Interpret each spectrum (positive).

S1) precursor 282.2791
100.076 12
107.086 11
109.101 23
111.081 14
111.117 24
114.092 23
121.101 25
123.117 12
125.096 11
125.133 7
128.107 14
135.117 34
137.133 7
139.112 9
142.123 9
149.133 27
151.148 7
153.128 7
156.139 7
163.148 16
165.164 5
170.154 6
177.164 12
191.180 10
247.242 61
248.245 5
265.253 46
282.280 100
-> Tentatively the lipid FA 18:1 amide (C18H35NO, [M+H]+). Confidence 0.52. tR 8.2 min.
Peak assignments: m/z 282.280 precursor | m/z 265.253 C18H33O+ (loss of NH3) | m/z 247.242 C18H31+ (loss of H2O + NH3) | m/z 170.154 C10H20NO+ | m/z 165.164 C12H21+ | m/z 156.139 C9H18NO+ | m/z 153.128 C10H17O+ | m/z 151.148 C11H19+ | m/z 149.133 C11H17+ | m/z 142.123 C8H16NO+ | m/z 139.112 C9H15O+ | m/z 137.133 C10H17+ | m/z 135.117 C10H15+ | m/z 128.107 C7H14NO+ | m/z 125.133 C9H17+ | m/z 125.096 C8H13O+ | m/z 123.117 C9H15+ | m/z 121.101 C9H13+ | m/z 114.092 C6H12NO+ | m/z 111.117 C8H15+ | m/z 111.081 C7H11O+ | m/z 109.101 C8H13+ | m/z 107.086 C8H11+ | m/z 100.076 C5H10NO+

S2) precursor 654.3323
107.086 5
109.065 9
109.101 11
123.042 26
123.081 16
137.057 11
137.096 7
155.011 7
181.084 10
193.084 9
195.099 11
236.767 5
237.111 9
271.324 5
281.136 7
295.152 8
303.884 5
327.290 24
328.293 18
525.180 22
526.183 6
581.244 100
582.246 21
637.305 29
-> Ion formula probably C33H54NO8P2+. This spectrum alone may not be enough to confirm it. Confidence 0.62. tR 8.3 min.
Peak assignments: m/z 637.305 C33H51O8P2+ (loss of NH3) | m/z 581.244 C29H43O8P2+ (loss of C4H11N) | m/z 525.180 C25H35O8P2+ | m/z 327.290 C20H39O3+ | m/z 155.011 C3H8O5P+ | m/z 137.096 C9H13O+ | m/z 109.101 C8H13+ | m/z 109.065 C7H9O+ | m/z 107.086 C8H11+
Structure candidates for C33H50O8P2 [M+NH4]+, most likely first: CC(C)(C)c1ccc(OP2(=O)OCC3(CO2)COP(=O)(Oc2ccc(C(C)(C)C)cc2C(C)(C)C)OC3)c(C(C)(C)C)c1 (0.30) | not listed (0.70)

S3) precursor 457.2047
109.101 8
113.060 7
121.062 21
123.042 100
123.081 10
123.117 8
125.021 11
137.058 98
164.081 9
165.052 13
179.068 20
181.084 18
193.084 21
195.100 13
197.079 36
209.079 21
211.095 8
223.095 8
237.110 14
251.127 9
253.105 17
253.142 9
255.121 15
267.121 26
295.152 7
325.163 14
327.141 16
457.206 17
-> C20H34NaO10+; most likely C20H34O10 as [M+Na]+. No structure assigned. Confidence 0.84. tR 8.3 min.
Peak assignments: m/z 457.206 precursor | m/z 327.141 C14H24NaO7+ | m/z 325.163 C15H26NaO6+ | m/z 295.152 C14H24NaO5+ | m/z 267.121 C12H20NaO5+ | m/z 255.121 C11H20NaO5+ | m/z 253.142 C12H22NaO4+ | m/z 253.105 C11H18NaO5+ | m/z 251.127 C12H20NaO4+ | m/z 237.110 C11H18NaO4+ | m/z 223.095 C10H16NaO4+ | m/z 211.095 C9H16NaO4+ | m/z 209.079 C9H14NaO4+ | m/z 197.079 C8H14NaO4+ | m/z 195.100 C9H16NaO3+ | m/z 193.084 C9H14NaO3+ | m/z 181.084 C8H14NaO3+ | m/z 179.068 C8H12NaO3+ | m/z 165.052 C7H10NaO3+ | m/z 137.058 C6H10NaO2+ | m/z 125.021 C4H6NaO3+ | m/z 123.117 C9H15+ | m/z 123.042 C5H8NaO2+ | m/z 121.062 C6H10NaO+ | m/z 113.060 C6H9O2+ | m/z 109.101 C8H13+

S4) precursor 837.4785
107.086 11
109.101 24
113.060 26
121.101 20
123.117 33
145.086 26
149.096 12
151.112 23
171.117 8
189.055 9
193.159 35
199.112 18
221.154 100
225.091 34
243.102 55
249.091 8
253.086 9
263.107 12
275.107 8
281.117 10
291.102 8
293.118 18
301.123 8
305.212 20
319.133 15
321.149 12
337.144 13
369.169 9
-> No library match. No confident formula. Low-mass fragments fit 171.117 C13H15+, 151.112 C10H15O+, 149.096 C10H13O+, 145.086 C7H13O3+, 123.117 C9H15+, 121.101 C9H13+, 113.060 C6H9O2+, 109.101 C8H13+, 107.086 C8H11+. tR 8.3 min.

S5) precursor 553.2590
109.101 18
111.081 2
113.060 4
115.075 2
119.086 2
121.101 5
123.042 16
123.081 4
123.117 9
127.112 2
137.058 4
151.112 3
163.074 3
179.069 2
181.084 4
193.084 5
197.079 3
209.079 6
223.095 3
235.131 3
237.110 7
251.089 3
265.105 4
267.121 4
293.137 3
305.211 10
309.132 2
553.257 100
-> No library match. No confident formula. Low-mass fragments fit 151.112 C10H15O+, 127.112 C8H15O+, 123.117 C9H15+, 121.101 C9H13+, 119.086 C9H11+, 115.075 C6H11O2+, 113.060 C6H9O2+, 111.081 C7H11O+, 109.101 C8H13+. tR 8.3 min.

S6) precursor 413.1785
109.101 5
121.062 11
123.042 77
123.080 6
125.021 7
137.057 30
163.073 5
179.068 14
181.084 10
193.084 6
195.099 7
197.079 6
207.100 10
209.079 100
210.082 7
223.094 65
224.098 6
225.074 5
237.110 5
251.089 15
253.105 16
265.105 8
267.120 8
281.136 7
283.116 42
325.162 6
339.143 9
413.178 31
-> C18H30NaO9+; most likely C18H30O9 as [M+Na]+. No structure assigned. Confidence 0.83. tR 8.3 min.
Peak assignments: m/z 413.178 precursor | m/z 339.143 C15H24NaO7+ (loss of C3H6O2) | m/z 325.162 C15H26NaO6+ (loss of C3H4O3) | m/z 283.116 C12H20NaO6+ | m/z 281.136 C13H22NaO5+ | m/z 267.120 C12H20NaO5+ | m/z 265.105 C12H18NaO5+ | m/z 253.105 C11H18NaO5+ | m/z 251.089 C11H16NaO5+ | m/z 237.110 C11H18NaO4+ | m/z 225.074 C9H14NaO5+ | m/z 223.094 C10H16NaO4+ | m/z 209.079 C9H14NaO4+ | m/z 207.100 C10H16NaO3+ | m/z 197.079 C8H14NaO4+ | m/z 195.099 C9H16NaO3+ | m/z 193.084 C9H14NaO3+ | m/z 181.084 C8H14NaO3+ | m/z 179.068 C8H12NaO3+ | m/z 163.073 C8H12NaO2+ | m/z 137.057 C6H10NaO2+ | m/z 125.021 C4H6NaO3+ | m/z 123.042 C5H8NaO2+ | m/z 121.062 C6H10NaO+ | m/z 109.101 C8H13+

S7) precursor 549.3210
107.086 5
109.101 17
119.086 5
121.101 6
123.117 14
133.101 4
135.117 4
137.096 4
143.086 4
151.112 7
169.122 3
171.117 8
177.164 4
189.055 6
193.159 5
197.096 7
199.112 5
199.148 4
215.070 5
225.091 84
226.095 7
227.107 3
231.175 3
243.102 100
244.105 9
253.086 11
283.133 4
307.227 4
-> C34H45O6+; most likely C34H44O6 as [M+H]+. No structure assigned. Confidence 0.80. tR 8.3 min.
Peak assignments: m/z 253.086 C16H13O3+ | m/z 243.102 C15H15O3+ | m/z 225.091 C15H13O2+ | m/z 215.070 C13H11O3+ | m/z 199.112 C14H15O+ | m/z 197.096 C14H13O+ | m/z 193.159 C13H21O+ | m/z 189.055 C11H9O3+ | m/z 171.117 C13H15+ | m/z 151.112 C10H15O+ | m/z 123.117 C9H15+ | m/z 121.101 C9H13+ | m/z 119.086 C9H11+ | m/z 109.101 C8H13+ | m/z 107.086 C8H11+

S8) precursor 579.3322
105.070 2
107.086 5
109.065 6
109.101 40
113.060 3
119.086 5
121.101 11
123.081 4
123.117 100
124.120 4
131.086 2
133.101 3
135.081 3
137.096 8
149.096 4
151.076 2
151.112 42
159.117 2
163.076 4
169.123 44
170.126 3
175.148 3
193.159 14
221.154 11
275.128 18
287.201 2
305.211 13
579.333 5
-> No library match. Tentative formulas, best first: C35H47O7+ (score 0.86, explains 97%). Top candidate: [M+H]+ of C35H46O7. Assuming C35H47O7+: main product ions: 305.211 C19H29O3+, 275.128 C16H19O4+, 221.154 C14H21O2+, 193.159 C13H21O+, 169.123 C10H17O2+, 151.112 C10H15O+, 149.096 C10H13O+, 137.096 C9H13O+, 123.117 C9H15+, 121.101 C9H13+, 119.086 C9H11+, 109.101 C8H13+, 109.065 C7H9O+, 107.086 C8H11+. tR 8.3 min.

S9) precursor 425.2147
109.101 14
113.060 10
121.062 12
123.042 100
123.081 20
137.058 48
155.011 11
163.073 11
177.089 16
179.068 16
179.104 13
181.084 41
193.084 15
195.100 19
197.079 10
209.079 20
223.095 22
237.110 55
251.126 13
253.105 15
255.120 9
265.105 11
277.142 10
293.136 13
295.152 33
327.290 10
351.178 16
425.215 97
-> C20H34NaO8+; most likely C20H34O8 as [M+Na]+. No structure assigned. Confidence 0.90. tR 8.3 min.
Peak assignments: m/z 425.215 precursor | m/z 351.178 C17H28NaO6+ (loss of C3H6O2) | m/z 295.152 C14H24NaO5+ | m/z 293.136 C14H22NaO5+ | m/z 277.142 C14H22NaO4+ | m/z 265.105 C12H18NaO5+ | m/z 255.120 C11H20NaO5+ | m/z 253.105 C11H18NaO5+ | m/z 251.126 C12H20NaO4+ | m/z 237.110 C11H18NaO4+ | m/z 223.095 C10H16NaO4+ | m/z 209.079 C9H14NaO4+ | m/z 197.079 C8H14NaO4+ | m/z 195.100 C9H16NaO3+ | m/z 193.084 C9H14NaO3+ | m/z 181.084 C8H14NaO3+ | m/z 179.104 C9H16NaO2+ | m/z 179.068 C8H12NaO3+ | m/z 177.089 C9H14NaO2+ | m/z 163.073 C8H12NaO2+ | m/z 137.058 C6H10NaO2+ | m/z 123.042 C5H8NaO2+ | m/z 121.062 C6H10NaO+ | m/z 113.060 C6H9O2+ | m/z 109.101 C8H13+

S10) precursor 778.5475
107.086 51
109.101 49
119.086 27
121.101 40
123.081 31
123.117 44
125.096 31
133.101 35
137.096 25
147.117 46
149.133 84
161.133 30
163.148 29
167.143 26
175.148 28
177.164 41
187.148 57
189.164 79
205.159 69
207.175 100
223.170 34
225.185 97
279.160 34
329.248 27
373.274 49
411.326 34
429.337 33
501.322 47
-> C44H76NO10+; most likely C44H72O10 as [M+NH4]+. No structure assigned. Class: Macrolides and analogues. Confidence 0.80. tR 8.2 min.
Peak assignments: m/z 501.322 C30H45O6+ | m/z 429.337 C28H45O3+ | m/z 411.326 C28H43O2+ | m/z 373.274 C24H37O3+ | m/z 329.248 C22H33O2+ | m/z 279.160 C16H23O4+ | m/z 225.185 C14H25O2+ | m/z 223.170 C14H23O2+ | m/z 207.175 C14H23O+ | m/z 205.159 C14H21O+ | m/z 189.164 C14H21+ | m/z 187.148 C14H19+ | m/z 177.164 C13H21+ | m/z 175.148 C13H19+ | m/z 167.143 C11H19O+ | m/z 163.148 C12H19+ | m/z 161.133 C12H17+ | m/z 149.133 C11H17+ | m/z 147.117 C11H15+ | m/z 137.096 C9H13O+ | m/z 133.101 C10H13+ | m/z 125.096 C8H13O+ | m/z 123.117 C9H15+ | m/z 121.101 C9H13+ | m/z 119.086 C9H11+ | m/z 109.101 C8H13+ | m/z 107.086 C8H11+
Structure candidates for C44H72O10 [M+NH4]+, most likely first: Rutamycin B, CCC1C=CC=CCC(C)C(O)C(C)C(=O)C(C)C(O)C(C)C(=O)C(C)C(O)C(C)C=CC(=O)OC2CC3(CCC(C)C(CC(C)O)O3)OC(CC1)C2C (0.09) | CCC1C=CC=CCC(C)C(O)C(C)C(=O)CC(=O)C(C)C(O)C(C)C(O)C(C)C=CC(=O)OC2C(C)C(CC1)OC1(CCC(C)C(CC(C)O)O1)C2C (in silico) (0.03) | not listed (0.88)

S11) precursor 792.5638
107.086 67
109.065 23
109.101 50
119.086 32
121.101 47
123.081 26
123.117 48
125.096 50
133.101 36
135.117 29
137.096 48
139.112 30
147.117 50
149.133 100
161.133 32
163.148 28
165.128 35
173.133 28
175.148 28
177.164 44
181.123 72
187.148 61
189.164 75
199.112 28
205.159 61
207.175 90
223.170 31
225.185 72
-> Likely Oligomycin C, CCC1C=CC=CCC(C)C(O)C(C)C(=O)C(C)C(O)C(C)C(=O)C(C)C(O)C(C)C=CC(=O)OC2C(C)C(CC1)OC1(CCC(C)C(CC(C)O)O1)C2C (C45H74O10, [M+NH4]+). Confidence 0.75. tR 8.3 min.
Peak assignments: m/z 225.185 C14H25O2+ | m/z 223.170 C14H23O2+ | m/z 207.175 C14H23O+ | m/z 205.159 C14H21O+ | m/z 199.112 C14H15O+ | m/z 189.164 C14H21+ | m/z 187.148 C14H19+ | m/z 181.123 C11H17O2+ | m/z 177.164 C13H21+ | m/z 175.148 C13H19+ | m/z 173.133 C13H17+ | m/z 165.128 C11H17O+ | m/z 163.148 C12H19+ | m/z 161.133 C12H17+ | m/z 149.133 C11H17+ | m/z 147.117 C11H15+ | m/z 139.112 C9H15O+ | m/z 137.096 C9H13O+ | m/z 135.117 C10H15+ | m/z 133.101 C10H13+ | m/z 125.096 C8H13O+ | m/z 123.117 C9H15+ | m/z 121.101 C9H13+ | m/z 119.086 C9H11+ | m/z 109.101 C8H13+ | m/z 109.065 C7H9O+ | m/z 107.086 C8H11+
Structure candidates for C45H74O10 [M+NH4]+, most likely first: Oligomycin C, CCC1C=CC=CCC(C)C(O)C(C)C(=O)C(C)C(O)C(C)C(=O)C(C)C(O)C(C)C=CC(=O)OC2C(C)C(CC1)OC1(CCC(C)C(CC(C)O)O1)C2C (0.75) | not listed (0.25)

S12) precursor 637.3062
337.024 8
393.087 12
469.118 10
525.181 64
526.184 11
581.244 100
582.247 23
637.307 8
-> Ion formula probably C33H51O8P2+. Confidence 0.58. tR 8.3 min.
Peak assignments: m/z 637.307 precursor | m/z 581.244 C29H43O8P2+ (loss of C4H8) | m/z 525.181 C25H35O8P2+ | m/z 469.118 C21H27O8P2+ | m/z 393.087 C15H23O8P2+ | m/z 337.024 C11H15O8P2+
Structure candidates for C33H50O8P2 [M+H]+, most likely first: CC(C)(C)c1ccc(OP2(=O)OCC3(CO2)COP(=O)(Oc2ccc(C(C)(C)C)cc2C(C)(C)C)OC3)c(C(C)(C)C)c1 (0.47) | not listed (0.53)

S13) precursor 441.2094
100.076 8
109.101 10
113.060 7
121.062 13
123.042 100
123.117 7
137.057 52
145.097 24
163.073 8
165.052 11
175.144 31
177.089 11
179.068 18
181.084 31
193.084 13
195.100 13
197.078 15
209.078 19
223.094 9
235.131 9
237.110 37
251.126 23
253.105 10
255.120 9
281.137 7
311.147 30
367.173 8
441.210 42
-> C20H34NaO9+; most likely C20H34O9 as [M+Na]+. No structure assigned. Confidence 0.84. tR 8.3 min.
Peak assignments: m/z 441.210 precursor | m/z 367.173 C17H28NaO7+ (loss of C3H6O2) | m/z 311.147 C14H24NaO6+ | m/z 281.137 C13H22NaO5+ | m/z 255.120 C11H20NaO5+ | m/z 253.105 C11H18NaO5+ | m/z 251.126 C12H20NaO4+ | m/z 237.110 C11H18NaO4+ | m/z 235.131 C12H20NaO3+ | m/z 223.094 C10H16NaO4+ | m/z 209.078 C9H14NaO4+ | m/z 197.078 C8H14NaO4+ | m/z 195.100 C9H16NaO3+ | m/z 193.084 C9H14NaO3+ | m/z 181.084 C8H14NaO3+ | m/z 179.068 C8H12NaO3+ | m/z 177.089 C9H14NaO2+ | m/z 165.052 C7H10NaO3+ | m/z 163.073 C8H12NaO2+ | m/z 137.057 C6H10NaO2+ | m/z 123.117 C9H15+ | m/z 123.042 C5H8NaO2+ | m/z 121.062 C6H10NaO+ | m/z 113.060 C6H9O2+ | m/z 109.101 C8H13+

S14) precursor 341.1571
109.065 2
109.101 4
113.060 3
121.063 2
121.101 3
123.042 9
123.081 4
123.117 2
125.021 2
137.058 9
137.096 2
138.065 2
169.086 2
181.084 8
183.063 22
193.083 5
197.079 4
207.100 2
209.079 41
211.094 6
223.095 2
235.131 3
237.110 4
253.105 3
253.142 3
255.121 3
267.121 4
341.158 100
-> C15H26NaO7+; most likely C15H26O7 as [M+Na]+. No structure assigned. Confidence 0.73. tR 8.3 min.
Peak assignments: m/z 341.158 precursor | m/z 267.121 C12H20NaO5+ (loss of C3H6O2) | m/z 255.121 C11H20NaO5+ (loss of C4H6O2) | m/z 253.142 C12H22NaO4+ (loss of C3H4O3) | m/z 253.105 C11H18NaO5+ (loss of C4H8O2) | m/z 237.110 C11H18NaO4+ | m/z 235.131 C12H20NaO3+ | m/z 223.095 C10H16NaO4+ | m/z 211.094 C9H16NaO4+ | m/z 209.079 C9H14NaO4+ | m/z 207.100 C10H16NaO3+ | m/z 197.079 C8H14NaO4+ | m/z 193.083 C9H14NaO3+ | m/z 183.063 C7H12NaO4+ | m/z 181.084 C8H14NaO3+ | m/z 169.086 C9H13O3+ | m/z 137.096 C9H13O+ | m/z 137.058 C6H10NaO2+ | m/z 125.021 C4H6NaO3+ | m/z 123.117 C9H15+ | m/z 123.042 C5H8NaO2+ | m/z 121.101 C9H13+ | m/z 121.063 C6H10NaO+ | m/z 113.060 C6H9O2+ | m/z 109.101 C8H13+ | m/z 109.065 C7H9O+

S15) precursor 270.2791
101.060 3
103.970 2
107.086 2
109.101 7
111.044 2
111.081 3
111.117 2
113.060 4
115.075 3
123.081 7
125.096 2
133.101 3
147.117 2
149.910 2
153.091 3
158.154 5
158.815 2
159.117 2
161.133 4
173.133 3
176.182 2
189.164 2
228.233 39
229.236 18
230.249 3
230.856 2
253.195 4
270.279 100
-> C17H36NO+; most likely C17H35NO as [M+H]+. No structure assigned. Confidence 0.75. tR 8.3 min.
Peak assignments: m/z 270.279 precursor | m/z 230.249 C14H32NO+ (loss of C3H4) | m/z 228.233 C14H30NO+ (loss of C3H6) | m/z 158.154 C9H20NO+ | m/z 125.096 C8H13O+ | m/z 111.117 C8H15+ | m/z 111.081 C7H11O+ | m/z 109.101 C8H13+ | m/z 107.086 C8H11+

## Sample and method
Species: Streptomyces sp.
Acquired on: Q Exactive
Material: culture extract
Medium: ISP-2 agar
Method: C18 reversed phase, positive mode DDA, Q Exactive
Time: 14 days
Extract: methanol
Data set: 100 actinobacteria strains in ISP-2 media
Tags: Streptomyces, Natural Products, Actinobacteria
